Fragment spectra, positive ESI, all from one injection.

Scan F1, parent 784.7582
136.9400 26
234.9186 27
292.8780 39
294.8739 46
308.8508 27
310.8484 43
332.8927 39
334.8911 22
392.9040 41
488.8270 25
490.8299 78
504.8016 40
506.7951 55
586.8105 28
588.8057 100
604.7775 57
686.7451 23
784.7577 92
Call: Unassigned. Eluted at 0.5 min.

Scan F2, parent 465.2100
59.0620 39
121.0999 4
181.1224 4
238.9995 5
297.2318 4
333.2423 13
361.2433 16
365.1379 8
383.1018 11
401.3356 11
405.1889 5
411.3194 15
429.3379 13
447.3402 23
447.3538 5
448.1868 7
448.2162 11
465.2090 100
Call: Precursor loses NH3 to 448.1868, C2H4O2 to 405.1889. Eluted at 1.0 min.

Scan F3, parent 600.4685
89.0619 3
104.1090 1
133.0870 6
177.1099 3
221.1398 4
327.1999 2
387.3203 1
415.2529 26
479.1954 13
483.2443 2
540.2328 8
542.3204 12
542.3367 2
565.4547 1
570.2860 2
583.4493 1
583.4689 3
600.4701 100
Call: Tentatively Polidocanol, CCCCCCCCCCCCOCCOCCOCCOCCOCCOCCOCCOCCOCCO or a related isomer (C30H62O10, [M+NH4]+). Eluted at 1.4 min.

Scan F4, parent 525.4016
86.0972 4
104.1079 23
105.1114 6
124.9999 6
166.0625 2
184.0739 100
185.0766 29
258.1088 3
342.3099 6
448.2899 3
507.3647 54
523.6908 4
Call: By mass alone: 104.1079 C5H14NO+. Possible markers: 104.1079 (choline). Ranked ion formulas (unconfirmed): C26H58N2O6P+ (81% of fragment height). Eluted at 2.5 min.

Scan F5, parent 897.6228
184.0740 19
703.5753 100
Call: Ion formula probably C45H90N2O13P+. This ion alone may not settle the call. Eluted at 5.9 min.
Peaks: 184.0740 C5H15NO4P+

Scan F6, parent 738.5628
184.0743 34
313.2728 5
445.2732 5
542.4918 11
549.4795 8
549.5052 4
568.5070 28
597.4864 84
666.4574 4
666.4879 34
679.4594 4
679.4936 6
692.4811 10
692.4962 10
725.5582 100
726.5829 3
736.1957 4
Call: Ranked ion formulas (unconfirmed): C46H76NO6+ (76% of fragment height). Eluted at 6.1 min.

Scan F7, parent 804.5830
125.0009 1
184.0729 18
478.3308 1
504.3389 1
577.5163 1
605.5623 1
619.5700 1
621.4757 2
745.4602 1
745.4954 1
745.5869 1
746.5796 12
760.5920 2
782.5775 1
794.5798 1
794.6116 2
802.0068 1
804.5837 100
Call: Ion formula probably C47H83NO7P+. Eluted at 6.8 min.
Peaks: 184.0729 C5H15NO4P+ | 478.3308 C24H49NO6P+ | 577.5163 C37H69O4+ | 746.5796 C45H81NO5P+ (loss of C2H2O2) | 804.5837 precursor

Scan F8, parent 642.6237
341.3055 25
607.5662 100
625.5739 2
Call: Reads as inorganic or metal-containing ion. Eluted at 8.9 min.

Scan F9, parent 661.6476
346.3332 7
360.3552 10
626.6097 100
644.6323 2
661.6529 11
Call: The ion is C44H85O3+. This ion alone may not settle the call. Eluted at 9.2 min.

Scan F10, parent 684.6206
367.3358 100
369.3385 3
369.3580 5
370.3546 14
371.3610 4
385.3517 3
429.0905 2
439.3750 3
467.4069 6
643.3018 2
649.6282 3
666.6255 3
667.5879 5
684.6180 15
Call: Tentatively the lipid CE 18:2;O (C45H76O3, [M+NH4]+). What was isolated is the M+2 isotope of that ion. Eluted at 9.8 min.

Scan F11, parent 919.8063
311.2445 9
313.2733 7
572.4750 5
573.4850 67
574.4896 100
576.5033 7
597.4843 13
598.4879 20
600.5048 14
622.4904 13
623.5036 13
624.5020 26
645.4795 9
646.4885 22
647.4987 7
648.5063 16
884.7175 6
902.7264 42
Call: Ion formula probably C57H108NO7+. What was isolated is the M+1 isotope of that ion. Eluted at 10.0 min.

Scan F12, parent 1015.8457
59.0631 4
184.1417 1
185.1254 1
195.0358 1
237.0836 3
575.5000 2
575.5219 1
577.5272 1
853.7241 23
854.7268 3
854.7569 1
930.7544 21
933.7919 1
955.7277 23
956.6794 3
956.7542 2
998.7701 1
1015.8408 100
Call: Ion formula probably C65H111N2O6+. This ion alone may not settle the call. Eluted at 10.4 min.
Peaks: 577.5272 C36H69N2O3+ | 930.7544 C60H100NO6+ (loss of C5H11N) | 933.7919 C61H105O6+ (loss of C4H6N2) | 1015.8408 precursor

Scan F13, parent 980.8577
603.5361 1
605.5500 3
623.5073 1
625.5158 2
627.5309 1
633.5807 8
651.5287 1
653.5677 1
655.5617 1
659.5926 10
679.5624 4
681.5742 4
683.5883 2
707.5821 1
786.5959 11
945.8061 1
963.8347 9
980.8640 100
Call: Ion formula probably C63H114NO6+. A better scan would help confirm this. Eluted at 10.9 min.
Peaks: 603.5361 C39H71O4+ | 605.5500 C39H73O4+ | 623.5073 C41H67O4+ | 625.5158 C41H69O4+ | 627.5309 C41H71O4+ | 633.5807 C41H77O4+ | 653.5677 C40H77O6+ | 655.5617 C43H75O4+ | 659.5926 C43H79O4+ | 679.5624 C45H75O4+ | 681.5742 C44H75NO4+• | 683.5883 C44H77NO4+• | 707.5821 C46H77NO4+• | 963.8347 C63H111O6+ (loss of NH3) | 980.8640 precursor

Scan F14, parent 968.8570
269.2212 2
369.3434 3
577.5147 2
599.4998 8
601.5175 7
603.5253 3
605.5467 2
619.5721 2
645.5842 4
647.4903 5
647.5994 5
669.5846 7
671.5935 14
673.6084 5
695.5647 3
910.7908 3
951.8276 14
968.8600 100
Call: Ion formula probably C62H114NO6+. Eluted at 11.0 min.
Peaks: 599.4998 C39H67O4+ | 601.5175 C39H69O4+ | 603.5253 C38H69NO4+• | 605.5467 C39H73O4+ | 619.5721 C43H73NO+• | 645.5842 C42H77O4+ | 647.5994 C42H79O4+ | 669.5846 C44H77O4+ | 671.5935 C44H79O4+ | 673.6084 C44H81O4+ | 910.7908 C58H104NO6+ (loss of C4H10) | 968.8600 precursor

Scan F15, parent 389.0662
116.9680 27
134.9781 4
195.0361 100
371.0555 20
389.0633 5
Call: The ion at 195.0361 would be the monomer if this is a proton-bound dimer. Precursor loses H2O to 371.0555. Ranked ion formulas (unconfirmed): C13H18N4O6PS+ (95% of fragment height). Eluted at 11.1 min.

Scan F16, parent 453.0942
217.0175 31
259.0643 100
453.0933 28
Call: Ranked ion formulas (unconfirmed): C20H22O10P+ (94% of fragment height). Eluted at 14.5 min.

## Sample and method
Source: Homo sapiens
Run details: clinical group: healthy control; method: positive mode QTOF; material: fasted plasma
Project: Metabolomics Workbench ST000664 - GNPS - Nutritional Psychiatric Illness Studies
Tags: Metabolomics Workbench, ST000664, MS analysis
